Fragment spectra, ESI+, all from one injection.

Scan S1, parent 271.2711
133.1032[4] | 183.1776[5] | 240.2325[100] [C15H30NO+ (CH5N lost)] | 241.2341[14] | 254.2478[18] [C16H32NO+ (NH3 lost)]
-> Tentative composition C16H35N2O+. This scan alone may not settle the call. (p = 0.59). Retention time: 285 s.

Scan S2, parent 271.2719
183.1719[4] | 240.2314[79] [C15H30NO+ (CH5N lost)] | 241.2328[13] | 254.2457[14] [C16H32NO+ (NH3 lost)] | 255.2472[3] | 271.2736[100] [precursor]
-> Tentative composition C16H35N2O+. This scan alone may not settle the call. (p = 0.61). Retention time: 286 s.

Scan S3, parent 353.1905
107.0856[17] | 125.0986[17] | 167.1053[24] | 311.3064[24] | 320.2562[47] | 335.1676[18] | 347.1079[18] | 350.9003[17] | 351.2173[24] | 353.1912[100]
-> Tentative composition C17H30NaO6+. Another ion of the same compound would help confirm this. Much of the strong signal is not assigned to this ion. Retention time: 290 s.

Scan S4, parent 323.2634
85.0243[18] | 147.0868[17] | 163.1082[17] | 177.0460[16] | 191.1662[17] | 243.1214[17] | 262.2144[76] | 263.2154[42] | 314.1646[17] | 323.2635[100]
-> Tentative composition C17H36N2NaO2+. Another ion of the same compound would help confirm this. Retention time: 291 s.

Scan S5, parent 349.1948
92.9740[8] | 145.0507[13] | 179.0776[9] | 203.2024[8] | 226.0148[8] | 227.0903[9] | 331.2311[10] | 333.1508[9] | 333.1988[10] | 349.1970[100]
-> Tentative composition C18H30NaO5+. Another ion of the same compound would help confirm this. Retention time: 292 s.

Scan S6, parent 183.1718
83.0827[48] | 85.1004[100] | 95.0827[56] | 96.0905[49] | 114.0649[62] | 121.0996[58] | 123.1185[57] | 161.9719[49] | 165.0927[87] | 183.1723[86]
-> Composition C12H23O+; not identified further. This scan alone may not settle the call. Retention time: 301 s.

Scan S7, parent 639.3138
148.9868[51] [C2H6NaO4S+] | 149.9866[3] | 166.9979[4] | 331.1544[100] | 332.1584[10] | 333.1505[3] | 353.1315[11] | 369.1605[4]
-> Composition C28H56NaO10S2+; not identified further. This scan alone may not settle the call. (p = 0.90). Retention time: 305 s.

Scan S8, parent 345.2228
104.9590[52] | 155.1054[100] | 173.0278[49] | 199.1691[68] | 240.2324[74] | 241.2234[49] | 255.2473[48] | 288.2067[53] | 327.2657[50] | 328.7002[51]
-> Tentative composition C18H33O6+. This scan alone may not settle the call. Much of the strong signal is not assigned to this ion. Retention time: 317 s.

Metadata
Sample origin: Homo sapiens
Acquired on: maXis
Extract: ethanol-water (1:1)
Method: maXis Impact, ESI positive
Time: 4 months after first collection (Time2)
Material: hand skin swab
Title: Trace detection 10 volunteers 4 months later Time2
